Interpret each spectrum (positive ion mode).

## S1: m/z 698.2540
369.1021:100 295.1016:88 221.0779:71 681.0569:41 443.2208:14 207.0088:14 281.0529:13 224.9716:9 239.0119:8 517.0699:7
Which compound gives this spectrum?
Reads as siloxane background ion. A better scan would help confirm this. Eluted at 1382 s.

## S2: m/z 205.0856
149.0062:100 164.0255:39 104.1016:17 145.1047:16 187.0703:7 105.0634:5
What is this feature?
Tentative composition C12H13O3+. A better scan would help confirm this. Some main peaks are unassigned, so the spectrum may be mixed. Eluted at 1375 s.

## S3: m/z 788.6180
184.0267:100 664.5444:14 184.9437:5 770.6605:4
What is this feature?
Tentative composition C44H87NO8P+. A better scan would help confirm this. Eluted at 1368 s.

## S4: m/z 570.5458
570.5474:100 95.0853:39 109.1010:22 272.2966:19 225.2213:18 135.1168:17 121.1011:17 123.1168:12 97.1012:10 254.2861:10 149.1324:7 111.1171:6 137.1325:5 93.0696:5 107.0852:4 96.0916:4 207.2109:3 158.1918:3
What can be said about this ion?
By mass alone: 149.1324 C11H17+, 137.1325 C10H17+, 135.1168 C10H15+, 123.1168 C9H15+, 121.1011 C9H13+, 111.1171 C8H15+, 109.1010 C8H13+, 107.0852 C8H11+, 97.1012 C7H13+, 95.0853 C7H11+, 93.0696 C7H9+. Formula: undetermined. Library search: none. Eluted at 1357 s.

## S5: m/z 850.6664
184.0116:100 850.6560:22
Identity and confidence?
Tentative composition C50H93NO7P+. A better scan would help confirm this. Eluted at 1370 s.

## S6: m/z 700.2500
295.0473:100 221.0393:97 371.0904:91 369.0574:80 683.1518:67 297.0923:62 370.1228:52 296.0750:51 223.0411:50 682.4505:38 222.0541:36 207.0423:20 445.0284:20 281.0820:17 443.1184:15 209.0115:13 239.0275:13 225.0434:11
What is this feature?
Reads as siloxane background ion. A better scan would help confirm this. Eluted at 1383 s.

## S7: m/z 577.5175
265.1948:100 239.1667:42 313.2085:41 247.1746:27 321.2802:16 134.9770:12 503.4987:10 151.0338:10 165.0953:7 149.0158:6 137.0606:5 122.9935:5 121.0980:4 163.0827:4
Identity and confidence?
Tentative composition C37H69O4+. Eluted at 1394 s.

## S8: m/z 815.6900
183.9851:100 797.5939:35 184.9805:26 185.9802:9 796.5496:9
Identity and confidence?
Tentative composition C47H94N2O6P+. The selected precursor is its M+2 isotope peak. Eluted at 1377 s.

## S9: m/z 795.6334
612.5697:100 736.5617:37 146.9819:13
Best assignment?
Ion C44H89N2NaO6P+, likely [M+Na]+ of C44H89N2O6P; structure open. Class: Sphingolipids. Eluted at 1361 s.
Peak assignments: 146.9819 = C2H5NaO4P+; 736.5617 = C41H80NNaO6P+ loss of C3H9N

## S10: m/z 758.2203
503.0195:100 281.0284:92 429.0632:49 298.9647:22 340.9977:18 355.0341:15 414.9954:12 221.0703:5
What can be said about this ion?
Reads as siloxane background ion. A better scan would help confirm this. Eluted at 1361 s.

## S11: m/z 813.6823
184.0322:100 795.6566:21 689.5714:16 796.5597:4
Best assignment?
Tentative composition C47H94N2O6P+. A better scan would help confirm this. Eluted at 1375 s.

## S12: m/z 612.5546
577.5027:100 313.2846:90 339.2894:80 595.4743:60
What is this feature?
Ion formula C37H74NO5+; adduct and structure open. Eluted at 1391 s.

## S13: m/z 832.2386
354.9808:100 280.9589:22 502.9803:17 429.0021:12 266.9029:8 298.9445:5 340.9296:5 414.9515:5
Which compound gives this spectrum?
Reads as siloxane background ion. A better scan would help confirm this. Eluted at 1403 s.

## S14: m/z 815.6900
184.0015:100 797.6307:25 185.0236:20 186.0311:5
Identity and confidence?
Tentatively the lipid SM 42:2;O2 (C47H93N2O6P, [M+H]+). The selected precursor is its M+2 isotope peak. Eluted at 1407 s.

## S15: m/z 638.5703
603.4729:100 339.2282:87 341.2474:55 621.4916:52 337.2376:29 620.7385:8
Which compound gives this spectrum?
Tentative composition C39H76NO5+. A better scan would help confirm this. Some main peaks are unassigned, so the spectrum may be mixed. Eluted at 1407 s.

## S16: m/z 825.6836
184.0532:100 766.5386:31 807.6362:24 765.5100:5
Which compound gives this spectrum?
Probably SM 43:3;O2, C48H93N2O6P, as [M+H]+. A better scan would help confirm this. Eluted at 1366 s.

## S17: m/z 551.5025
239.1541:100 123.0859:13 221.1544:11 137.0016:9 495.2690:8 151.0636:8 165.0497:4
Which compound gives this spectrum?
Ion formula C35H67O4+; adduct and structure open. A better scan would help confirm this. Some main peaks are unassigned, so the spectrum may be mixed. Eluted at 1387 s.

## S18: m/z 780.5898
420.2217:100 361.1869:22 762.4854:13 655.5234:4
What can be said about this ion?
Ion formula C45H83NO7P+; adduct and structure open. Class: Glycerophospholipids. A better scan would help confirm this. Eluted at 1385 s.
Peak assignments: 655.5234 = C42H72O3P+ loss of C3H11NO4

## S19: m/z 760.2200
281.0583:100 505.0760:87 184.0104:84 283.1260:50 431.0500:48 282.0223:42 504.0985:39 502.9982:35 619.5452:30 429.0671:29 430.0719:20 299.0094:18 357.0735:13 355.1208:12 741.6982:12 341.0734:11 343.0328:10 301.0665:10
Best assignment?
Reads as siloxane background ion. A better scan would help confirm this. Eluted at 1370 s.

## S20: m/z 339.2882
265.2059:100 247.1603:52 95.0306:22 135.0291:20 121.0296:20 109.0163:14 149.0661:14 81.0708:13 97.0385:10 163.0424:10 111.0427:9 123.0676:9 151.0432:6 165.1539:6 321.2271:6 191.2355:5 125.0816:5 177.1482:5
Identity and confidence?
Tentative composition C21H39O3+. A better scan would help confirm this. Some main peaks are unassigned, so the spectrum may be mixed. Eluted at 1397 s.

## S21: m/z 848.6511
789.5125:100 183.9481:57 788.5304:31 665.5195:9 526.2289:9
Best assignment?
Tentative composition C50H91NO7P+. A better scan would help confirm this. Some main peaks are unassigned, so the spectrum may be mixed. Eluted at 1366 s.

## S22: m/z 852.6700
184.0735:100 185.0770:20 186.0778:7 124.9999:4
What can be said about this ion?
Tentatively the lipid PC O-42:5 (C50H92NO7P, [M+H]+). The selected precursor is its M+2 isotope peak. Eluted at 1372 s.

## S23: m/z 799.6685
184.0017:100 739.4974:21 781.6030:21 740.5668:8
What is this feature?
Ion formula C46H92N2O6P+; adduct and structure open. A better scan would help confirm this. Eluted at 1382 s.

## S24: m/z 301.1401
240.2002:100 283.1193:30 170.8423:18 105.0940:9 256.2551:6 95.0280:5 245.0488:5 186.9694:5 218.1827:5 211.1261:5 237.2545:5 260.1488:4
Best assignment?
Ion formula C16H22NaO4+; adduct and structure open. This ion alone may not settle the call. Some main peaks are unassigned, so the spectrum may be mixed. Eluted at 1375 s.

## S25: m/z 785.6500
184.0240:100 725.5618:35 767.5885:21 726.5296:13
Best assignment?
Ion formula C45H90N2O6P+; adduct and structure open. A better scan would help confirm this. Eluted at 1347 s.

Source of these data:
Species: Homo sapiens
MS platform: LTQ Velos ETD
Clinical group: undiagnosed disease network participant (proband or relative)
Material: blood plasma
Method: LC-MS/MS lipidomics, positive mode
Dataset: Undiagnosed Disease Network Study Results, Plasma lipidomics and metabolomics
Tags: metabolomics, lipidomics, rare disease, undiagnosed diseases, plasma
